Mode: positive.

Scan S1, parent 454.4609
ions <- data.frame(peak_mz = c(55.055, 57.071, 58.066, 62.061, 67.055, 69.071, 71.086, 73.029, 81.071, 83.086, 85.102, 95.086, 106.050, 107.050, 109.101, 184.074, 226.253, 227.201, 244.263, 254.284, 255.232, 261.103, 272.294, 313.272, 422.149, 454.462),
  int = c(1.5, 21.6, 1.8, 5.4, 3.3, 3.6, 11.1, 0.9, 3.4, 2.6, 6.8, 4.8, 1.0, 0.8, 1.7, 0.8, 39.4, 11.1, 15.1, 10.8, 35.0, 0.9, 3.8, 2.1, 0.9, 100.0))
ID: Ion C29H60NO2+, likely [M+H]+ of C29H59NO2; structure open. Estimated probability 0.77. RT 209 s.
Assigned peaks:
57.071 = C4H9+
58.066 = C3H8N+
62.061 = C2H8NO+
67.055 = C5H7+
69.071 = C5H9+
71.086 = C5H11+
81.071 = C6H9+
83.086 = C6H11+
85.102 = C6H13+
95.086 = C7H11+
109.101 = C8H13+
226.253 = C15H32N+
227.201 = C14H27O2+
244.263 = C15H34NO+
254.284 = C17H36N+
255.232 = C16H31O2+
454.462 = C29H60NO2+ (precursor)

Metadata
Sample origin: Mus musculus
Instrument: Q Exactive Plus
Preparation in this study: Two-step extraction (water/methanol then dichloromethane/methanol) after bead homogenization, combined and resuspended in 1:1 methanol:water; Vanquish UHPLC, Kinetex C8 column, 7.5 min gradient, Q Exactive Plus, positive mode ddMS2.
Latitude and longitude as deposited: 35.19 N, 97.44 W
Health: influenza
Treatment: influenza A virus infection
Method: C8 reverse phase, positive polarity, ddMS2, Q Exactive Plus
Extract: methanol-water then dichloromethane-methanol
Material: lung tissue
Title: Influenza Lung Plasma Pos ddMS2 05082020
